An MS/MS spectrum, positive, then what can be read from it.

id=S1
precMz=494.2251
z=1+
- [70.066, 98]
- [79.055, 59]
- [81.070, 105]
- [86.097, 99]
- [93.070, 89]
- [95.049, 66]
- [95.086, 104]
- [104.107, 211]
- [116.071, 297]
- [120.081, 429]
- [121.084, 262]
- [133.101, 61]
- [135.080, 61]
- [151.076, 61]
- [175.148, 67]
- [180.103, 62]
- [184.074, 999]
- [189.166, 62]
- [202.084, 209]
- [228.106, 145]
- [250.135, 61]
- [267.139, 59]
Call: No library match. No confident formula. Fragments with one fitting formula: 151.076 C9H11O2+, 135.080 C9H11O+, 133.101 C10H13+, 120.081 C8H10N+, 116.071 C5H10NO2+, 104.107 C5H14NO+, 95.086 C7H11+, 95.049 C6H7O+, 93.070 C7H9+, 86.097 C5H12N+, 81.070 C6H9+, 79.055 C6H7+, 70.066 C4H8N+. tR 3.3 min.

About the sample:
Species: Mus musculus
Mass spectrometer: Q Exactive
This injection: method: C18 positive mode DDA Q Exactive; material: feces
Title: Maternal Infant Mouse Antibiotics
Accession: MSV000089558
